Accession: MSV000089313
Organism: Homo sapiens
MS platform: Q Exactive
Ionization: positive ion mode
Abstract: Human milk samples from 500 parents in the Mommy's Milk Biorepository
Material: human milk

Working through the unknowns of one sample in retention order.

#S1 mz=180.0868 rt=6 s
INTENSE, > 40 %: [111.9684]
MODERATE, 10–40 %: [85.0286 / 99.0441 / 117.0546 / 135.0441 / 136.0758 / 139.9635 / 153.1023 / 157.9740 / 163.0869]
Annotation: Best ion formula, uncertain: C6H14NO5+. Much of the strong signal is not assigned to this ion.

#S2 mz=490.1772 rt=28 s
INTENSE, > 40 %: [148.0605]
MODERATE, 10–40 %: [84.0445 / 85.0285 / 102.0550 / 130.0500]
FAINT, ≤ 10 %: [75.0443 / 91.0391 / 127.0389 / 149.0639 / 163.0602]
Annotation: Probably not a sample metabolite as such: magnesium adduct ion, MgC17H30N4O11+. Confidence 0.56.

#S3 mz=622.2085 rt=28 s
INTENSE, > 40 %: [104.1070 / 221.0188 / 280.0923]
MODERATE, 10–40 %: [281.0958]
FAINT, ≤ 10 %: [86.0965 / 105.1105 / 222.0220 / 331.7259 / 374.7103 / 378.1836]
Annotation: Small ions: 104.1070 C5H14NO+, 86.0965 C5H12N+. No confident formula. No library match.

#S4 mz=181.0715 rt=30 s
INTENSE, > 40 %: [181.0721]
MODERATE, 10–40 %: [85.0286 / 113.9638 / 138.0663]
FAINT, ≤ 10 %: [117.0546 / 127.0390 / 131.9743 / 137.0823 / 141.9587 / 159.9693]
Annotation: Precursor loses HNCO to 138.0663, CO2 to 137.0823, 3 H2O to 127.0390, CH2O2 + H2O to 117.0546. Small ions: 138.0663 C6H8N3O+, 137.0823 C6H9N4+, 127.0390 C6H7O3+, 117.0546 C5H9O3+. No confident formula. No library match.

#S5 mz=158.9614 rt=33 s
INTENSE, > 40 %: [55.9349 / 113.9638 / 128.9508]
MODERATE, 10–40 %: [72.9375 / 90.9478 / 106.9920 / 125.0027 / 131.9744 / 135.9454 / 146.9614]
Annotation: Likely inorganic or metal-containing ion. Confidence 0.80.

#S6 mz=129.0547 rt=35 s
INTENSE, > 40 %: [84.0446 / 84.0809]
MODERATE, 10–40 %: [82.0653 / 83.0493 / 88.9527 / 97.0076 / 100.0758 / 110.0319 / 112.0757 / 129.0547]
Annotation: Precursor loses CH2O2 to 83.0493. Small ions: 84.0446 C4H6NO+, 83.0493 C5H7O+. No confident formula. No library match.

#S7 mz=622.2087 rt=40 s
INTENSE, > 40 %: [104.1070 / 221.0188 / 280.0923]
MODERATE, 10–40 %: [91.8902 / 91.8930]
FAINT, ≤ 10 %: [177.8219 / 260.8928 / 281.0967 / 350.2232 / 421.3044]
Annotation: Small ions: 104.1070 C5H14NO+. No confident formula. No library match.

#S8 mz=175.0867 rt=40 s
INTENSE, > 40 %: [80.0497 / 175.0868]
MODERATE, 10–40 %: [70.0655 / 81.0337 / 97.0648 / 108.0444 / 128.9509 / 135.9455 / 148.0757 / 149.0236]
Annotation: Best ion formula, uncertain: C10H11N2O+. Confidence 0.81.
Peak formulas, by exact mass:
  175.0868: precursor
  148.0757: C9H10NO+ loss of HCN
  108.0444: C6H6NO+ loss of C4H5N
  97.0648: C6H9O+ loss of C4H2N2
  81.0337: C5H5O+ loss of C5H6N2
  80.0497: C5H6N+ loss of C5H5NO
  70.0655: C4H8N+

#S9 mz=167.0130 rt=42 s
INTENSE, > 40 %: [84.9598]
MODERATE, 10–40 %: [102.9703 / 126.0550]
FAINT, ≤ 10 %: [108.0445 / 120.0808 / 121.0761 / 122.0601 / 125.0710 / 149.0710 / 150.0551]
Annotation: Probably not a sample metabolite as such: calcium adduct ion, CaC5H7N2O2+. Confidence 0.65.

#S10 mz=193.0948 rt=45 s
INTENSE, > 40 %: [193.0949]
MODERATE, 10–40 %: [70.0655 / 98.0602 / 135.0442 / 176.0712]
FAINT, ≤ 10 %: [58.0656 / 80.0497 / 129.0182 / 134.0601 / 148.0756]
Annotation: C8H14N2NaO2+; most likely C8H14N2O2 as [M+Na]+. No structure assigned. This ion alone may not settle the call. Confidence 0.72.
Peak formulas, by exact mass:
  193.0949: precursor
  134.0601: C8H8NO+ loss of H6NNaO
  98.0602: C5H8NO+ loss of C3H6NNaO
  80.0497: C5H6N+
  70.0655: C4H8N+
  58.0656: C3H8N+

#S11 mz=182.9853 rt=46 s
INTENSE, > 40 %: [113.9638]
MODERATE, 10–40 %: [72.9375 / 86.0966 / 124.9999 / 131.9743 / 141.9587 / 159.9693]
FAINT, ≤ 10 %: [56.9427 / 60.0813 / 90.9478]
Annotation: Likely inorganic or metal-containing ion. Confidence 0.80.

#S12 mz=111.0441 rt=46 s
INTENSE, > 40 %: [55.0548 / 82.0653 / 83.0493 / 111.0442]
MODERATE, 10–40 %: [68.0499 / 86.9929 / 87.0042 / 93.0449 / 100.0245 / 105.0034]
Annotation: C6H7O2+; most likely C6H6O2 as [M+H]+. No structure assigned.

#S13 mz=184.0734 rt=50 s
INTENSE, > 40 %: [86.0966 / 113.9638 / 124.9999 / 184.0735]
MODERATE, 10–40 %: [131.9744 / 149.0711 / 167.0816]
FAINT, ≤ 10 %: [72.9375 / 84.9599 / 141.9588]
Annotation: Ion formula C5H15NO4P+; adduct and structure open.

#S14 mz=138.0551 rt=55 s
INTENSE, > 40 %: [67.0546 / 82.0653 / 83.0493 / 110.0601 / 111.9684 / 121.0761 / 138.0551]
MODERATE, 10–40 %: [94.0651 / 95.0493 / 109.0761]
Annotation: Ion formula C7H8NO2+; adduct and structure open. Confidence 0.99.
Peak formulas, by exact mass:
  138.0551: precursor
  110.0601: C6H8NO+ loss of CO
  95.0493: C6H7O+ loss of HNCO
  94.0651: C6H8N+ loss of CO2
  83.0493: C5H7O+ loss of C2HNO
  82.0653: C5H8N+ loss of C2O2
  67.0546: C5H7+ loss of C2HNO2

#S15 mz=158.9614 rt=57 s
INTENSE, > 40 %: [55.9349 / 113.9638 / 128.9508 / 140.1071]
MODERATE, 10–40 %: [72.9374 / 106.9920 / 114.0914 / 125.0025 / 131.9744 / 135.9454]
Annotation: Likely inorganic or metal-containing ion. Confidence 0.80.
